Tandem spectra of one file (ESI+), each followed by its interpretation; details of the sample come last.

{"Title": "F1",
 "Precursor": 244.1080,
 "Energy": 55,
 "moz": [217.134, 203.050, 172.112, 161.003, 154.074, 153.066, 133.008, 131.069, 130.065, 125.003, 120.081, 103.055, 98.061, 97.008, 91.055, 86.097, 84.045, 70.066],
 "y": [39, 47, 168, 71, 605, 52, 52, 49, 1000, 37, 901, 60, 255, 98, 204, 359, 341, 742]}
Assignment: Formula candidates: C13H14N3O2+, score 0.87. Top candidate: [M+H]+ of C13H13N3O2. Under C13H14N3O2+: assigned ions: 172.112 C12H14N+, 153.066 C7H9N2O2+, 130.065 C9H8N+, 120.081 C8H10N+, 103.055 C8H7+, 98.061 C5H8NO+, 91.055 C7H7+, 84.045 C4H6NO+, 70.066 C4H8N+. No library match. The spectrum may be mixed. Retention time: 220 s.

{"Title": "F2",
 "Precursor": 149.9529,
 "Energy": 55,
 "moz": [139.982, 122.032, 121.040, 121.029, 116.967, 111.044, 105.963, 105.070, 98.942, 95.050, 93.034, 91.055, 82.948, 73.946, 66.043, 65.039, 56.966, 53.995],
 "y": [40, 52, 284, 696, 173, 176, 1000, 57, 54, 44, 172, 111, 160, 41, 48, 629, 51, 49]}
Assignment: Neutral losses: CO2 to 105.963. No confident formula. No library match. Retention time: 221 s.

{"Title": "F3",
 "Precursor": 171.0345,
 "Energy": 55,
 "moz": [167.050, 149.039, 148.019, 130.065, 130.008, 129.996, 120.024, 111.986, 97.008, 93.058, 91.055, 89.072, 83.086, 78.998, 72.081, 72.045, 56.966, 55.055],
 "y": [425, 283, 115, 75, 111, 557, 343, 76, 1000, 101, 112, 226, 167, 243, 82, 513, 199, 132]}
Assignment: Low-mass fragments fit 91.055 C7H7+. No confident formula. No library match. The spectrum may be mixed. Retention time: 221 s.

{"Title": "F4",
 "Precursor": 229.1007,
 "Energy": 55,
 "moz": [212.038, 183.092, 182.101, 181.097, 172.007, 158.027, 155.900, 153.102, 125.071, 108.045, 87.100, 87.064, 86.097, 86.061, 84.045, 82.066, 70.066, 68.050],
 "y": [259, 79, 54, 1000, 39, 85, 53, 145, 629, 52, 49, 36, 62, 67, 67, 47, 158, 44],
 "ann": ["", "", "", "C9H13N2O2+ (loss of CH4S)", "", "C6H8NO2S+ (loss of C4H9N)", "", "C8H13N2O+ (loss of C2H4OS)", "C6H9N2O+", "C6H6NO+", "", "", "C5H12N+", "C4H8NO+", "C4H6NO+", "C5H8N+", "C4H8N+", "C4H6N+"]}
Assignment: Tentatively cyclo(methionylpropyl), CSCCC1NC(=O)C2CCCN2C1=O or a related isomer (C10H16N2O2S, [M+H]+). Retention time: 223 s.
Ranked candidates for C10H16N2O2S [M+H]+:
- cyclo(methionylpropyl), CSCCC1NC(=O)C2CCCN2C1=O, p=0.56
- other, p=0.44

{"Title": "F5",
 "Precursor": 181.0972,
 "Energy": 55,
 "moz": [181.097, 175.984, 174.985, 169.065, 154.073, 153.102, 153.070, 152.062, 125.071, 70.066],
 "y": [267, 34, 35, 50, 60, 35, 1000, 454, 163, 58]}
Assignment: Ion formula C9H13N2O2+; adduct and structure open. May be an in-source fragment. Some main peaks are unassigned, so the spectrum may be mixed. The spectrum may be mixed. Retention time: 223 s.

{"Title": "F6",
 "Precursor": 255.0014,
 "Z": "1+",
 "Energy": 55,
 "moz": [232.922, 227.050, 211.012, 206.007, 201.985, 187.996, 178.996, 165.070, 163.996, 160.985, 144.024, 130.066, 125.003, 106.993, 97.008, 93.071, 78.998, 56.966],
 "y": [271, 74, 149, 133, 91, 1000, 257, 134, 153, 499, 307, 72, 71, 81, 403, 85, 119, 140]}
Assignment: Neutral losses: CO2 to 211.012. No confident formula. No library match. Retention time: 224 s.

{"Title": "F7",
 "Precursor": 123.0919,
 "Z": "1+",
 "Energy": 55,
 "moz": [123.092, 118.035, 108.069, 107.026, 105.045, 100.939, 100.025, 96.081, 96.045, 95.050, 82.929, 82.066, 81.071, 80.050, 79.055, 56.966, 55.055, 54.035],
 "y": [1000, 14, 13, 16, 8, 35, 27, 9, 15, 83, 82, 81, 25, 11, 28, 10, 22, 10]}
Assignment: Ion formula probably C7H11N2+. The call may need more than this one scan. Retention time: 225 s.

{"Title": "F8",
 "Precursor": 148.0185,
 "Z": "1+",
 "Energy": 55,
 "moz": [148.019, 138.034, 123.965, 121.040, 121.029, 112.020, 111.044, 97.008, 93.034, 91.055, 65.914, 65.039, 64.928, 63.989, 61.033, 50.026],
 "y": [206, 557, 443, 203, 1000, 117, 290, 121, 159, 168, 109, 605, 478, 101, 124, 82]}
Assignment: No confident formula. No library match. Retention time: 225 s.

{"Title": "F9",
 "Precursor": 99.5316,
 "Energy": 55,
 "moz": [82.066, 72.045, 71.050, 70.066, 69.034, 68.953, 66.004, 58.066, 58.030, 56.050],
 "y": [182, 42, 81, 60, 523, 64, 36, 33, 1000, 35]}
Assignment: No confident formula. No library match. The spectrum may be mixed. Retention time: 227 s.

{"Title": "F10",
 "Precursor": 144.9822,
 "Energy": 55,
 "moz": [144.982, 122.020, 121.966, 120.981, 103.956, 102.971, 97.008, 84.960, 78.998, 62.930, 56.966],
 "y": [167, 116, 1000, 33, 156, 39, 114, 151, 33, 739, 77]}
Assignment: Likely inorganic or metal-containing ion. Retention time: 228 s.

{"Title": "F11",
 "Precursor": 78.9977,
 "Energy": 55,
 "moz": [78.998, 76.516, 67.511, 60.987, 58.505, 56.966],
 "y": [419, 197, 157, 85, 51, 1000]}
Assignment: Likely inorganic or metal-containing ion. Retention time: 230 s.

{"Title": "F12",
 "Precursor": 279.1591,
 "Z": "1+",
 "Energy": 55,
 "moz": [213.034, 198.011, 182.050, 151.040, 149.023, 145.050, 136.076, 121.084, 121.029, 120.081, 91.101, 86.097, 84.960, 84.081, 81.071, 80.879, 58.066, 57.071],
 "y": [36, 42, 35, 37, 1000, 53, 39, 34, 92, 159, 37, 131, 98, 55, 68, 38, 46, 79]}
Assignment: Low-mass fragments fit 121.029 C7H5O2+, 120.081 C8H10N+, 86.097 C5H12N+, 84.081 C5H10N+, 81.071 C6H9+. No confident formula. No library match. Retention time: 230 s.

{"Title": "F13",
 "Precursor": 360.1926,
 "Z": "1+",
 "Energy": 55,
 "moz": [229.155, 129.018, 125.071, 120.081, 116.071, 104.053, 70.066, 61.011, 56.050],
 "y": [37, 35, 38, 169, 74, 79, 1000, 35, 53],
 "ann": ["", "", "", "C8H10N+", "C5H10NO2+", "", "C4H8N+", "", "C3H6N+"]}
Assignment: Ion C19H26N3O4+, likely [M+H]+ of C19H25N3O4; structure open. This scan alone may not settle the call. Retention time: 231 s.
Ranked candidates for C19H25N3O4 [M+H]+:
- Phe-Pro-Pro, NC(Cc1ccccc1)C(=O)N1CCCC1C(=O)N1CCCC1C(=O)O, p=0.40
- other, p=0.60

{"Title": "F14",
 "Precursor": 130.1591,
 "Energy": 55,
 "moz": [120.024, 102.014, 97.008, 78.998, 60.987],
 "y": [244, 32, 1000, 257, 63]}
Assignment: Ion formula probably C8H20N+. Some main peaks are unassigned, so the spectrum may be mixed. The spectrum may be mixed. Retention time: 231 s.

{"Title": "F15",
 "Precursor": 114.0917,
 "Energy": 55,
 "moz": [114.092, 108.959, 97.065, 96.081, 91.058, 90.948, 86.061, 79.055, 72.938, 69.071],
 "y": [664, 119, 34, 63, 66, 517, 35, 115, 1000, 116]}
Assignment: Ion formula probably C6H12NO+. Some main peaks are unassigned, so the spectrum may be mixed. The spectrum may be mixed. Retention time: 232 s.

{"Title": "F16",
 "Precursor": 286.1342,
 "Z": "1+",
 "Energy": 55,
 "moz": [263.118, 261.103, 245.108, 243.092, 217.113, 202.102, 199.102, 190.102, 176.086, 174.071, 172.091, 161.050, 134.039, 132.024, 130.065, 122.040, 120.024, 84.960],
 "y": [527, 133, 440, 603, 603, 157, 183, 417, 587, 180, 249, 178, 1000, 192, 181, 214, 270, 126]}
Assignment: Low-mass fragments fit 130.065 C9H8N+. No confident formula. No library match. Retention time: 234 s.

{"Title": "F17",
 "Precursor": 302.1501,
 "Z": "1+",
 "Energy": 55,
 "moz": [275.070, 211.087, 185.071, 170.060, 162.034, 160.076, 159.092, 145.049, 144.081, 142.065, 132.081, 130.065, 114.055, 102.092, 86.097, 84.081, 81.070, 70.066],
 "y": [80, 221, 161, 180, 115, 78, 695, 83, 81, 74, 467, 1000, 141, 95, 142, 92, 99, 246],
 "ann": ["", "C13H11N2O+ (loss of C3H9NO2)", "C11H9N2O+", "C11H8NO+", "", "C10H10NO+", "C10H11N2+", "", "C10H10N+", "C10H8N+", "C9H10N+", "C9H8N+", "C5H8NO2+", "C5H12NO+", "C5H12N+", "C5H10N+", "C6H9+", "C4H8N+"]}
Assignment: Tentatively trp-pro, NC(Cc1c[nH]c2ccccc12)C(=O)N1CCCC1C(=O)O or a related isomer (C16H19N3O3, [M+H]+). Retention time: 235 s.
Ranked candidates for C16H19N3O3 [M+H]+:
- trp-pro, NC(Cc1c[nH]c2ccccc12)C(=O)N1CCCC1C(=O)O, p=0.59
- other, p=0.41

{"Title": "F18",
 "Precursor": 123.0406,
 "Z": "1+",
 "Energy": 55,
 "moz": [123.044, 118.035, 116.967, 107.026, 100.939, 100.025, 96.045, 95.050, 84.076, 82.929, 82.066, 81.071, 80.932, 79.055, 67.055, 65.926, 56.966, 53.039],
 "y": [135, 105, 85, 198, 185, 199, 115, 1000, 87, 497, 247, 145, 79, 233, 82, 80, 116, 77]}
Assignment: Low-mass fragments fit 67.055 C5H7+. No confident formula. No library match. The spectrum may be mixed. Retention time: 235 s.

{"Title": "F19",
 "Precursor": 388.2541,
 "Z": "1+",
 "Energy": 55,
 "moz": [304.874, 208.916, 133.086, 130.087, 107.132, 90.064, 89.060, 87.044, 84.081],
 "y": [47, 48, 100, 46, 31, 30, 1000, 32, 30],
 "ann": ["", "", "C6H13O3+ from *CCOCCOCCO", "", "", "", "C4H9O2+ from *CCOCCO", "", ""]}
Assignment: [M+NH4]+ of C16H34O9, probably Octaethylene glycol, OCCOCCOCCOCCOCCOCCOCCOCCO. Class: Organooxygen compounds. Retention time: 236 s.
Ranked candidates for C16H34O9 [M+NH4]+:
- Octaethylene glycol, OCCOCCOCCOCCOCCOCCOCCOCCO, p=0.86
- other, p=0.14

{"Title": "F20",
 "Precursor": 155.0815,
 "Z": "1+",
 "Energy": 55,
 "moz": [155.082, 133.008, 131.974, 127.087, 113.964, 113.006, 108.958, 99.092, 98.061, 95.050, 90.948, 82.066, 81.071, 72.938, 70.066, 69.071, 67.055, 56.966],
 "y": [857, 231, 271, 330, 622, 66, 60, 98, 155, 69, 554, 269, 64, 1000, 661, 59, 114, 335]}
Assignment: Ion formula C7H11N2O2+; adduct and structure open. The spectrum may be mixed. Retention time: 236 s.

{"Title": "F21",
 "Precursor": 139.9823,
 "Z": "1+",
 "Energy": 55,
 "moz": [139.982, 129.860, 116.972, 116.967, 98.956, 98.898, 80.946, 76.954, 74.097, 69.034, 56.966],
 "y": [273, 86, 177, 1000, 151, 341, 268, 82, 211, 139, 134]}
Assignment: Likely inorganic or metal-containing ion. Retention time: 237 s.

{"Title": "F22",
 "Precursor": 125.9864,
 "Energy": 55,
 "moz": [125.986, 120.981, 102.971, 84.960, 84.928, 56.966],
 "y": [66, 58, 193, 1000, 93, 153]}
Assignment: Reads as calcium adduct ion (CaC3H4NO2+). Retention time: 237 s.

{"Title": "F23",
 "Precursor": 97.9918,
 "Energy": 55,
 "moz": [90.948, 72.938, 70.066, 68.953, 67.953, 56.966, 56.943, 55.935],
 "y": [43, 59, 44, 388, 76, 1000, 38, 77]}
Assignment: Likely inorganic or metal-containing ion. The spectrum may be mixed. Retention time: 238 s.

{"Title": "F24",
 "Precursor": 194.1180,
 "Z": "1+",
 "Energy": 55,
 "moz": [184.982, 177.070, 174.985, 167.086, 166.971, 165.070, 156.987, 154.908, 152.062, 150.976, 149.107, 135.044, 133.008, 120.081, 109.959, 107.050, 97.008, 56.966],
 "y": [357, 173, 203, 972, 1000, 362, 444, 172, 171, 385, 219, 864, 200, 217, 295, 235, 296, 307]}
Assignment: Neutral losses: C3H9N to 135.044. Low-mass fragments fit 120.081 C8H10N+, 107.050 C7H7O+. No confident formula. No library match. The spectrum may be mixed. Retention time: 238 s.

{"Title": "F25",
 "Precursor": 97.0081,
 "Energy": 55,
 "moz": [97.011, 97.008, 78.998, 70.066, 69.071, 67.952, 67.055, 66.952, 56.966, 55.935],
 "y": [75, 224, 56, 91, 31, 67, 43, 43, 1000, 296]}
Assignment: Likely inorganic or metal-containing ion. Retention time: 239 s.

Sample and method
Sample origin: Bacteroides fragilis
Mass spectrometer: Thermo Q-Exactive HF
Sample: method: Fmoc-derivatization-LC-HRMS; time: 24 h; treatment: 13C-labelled inulin tracer; strain: ATCC 25285; material: microbial cells; sample source: Bacteroides fragilis cells
Data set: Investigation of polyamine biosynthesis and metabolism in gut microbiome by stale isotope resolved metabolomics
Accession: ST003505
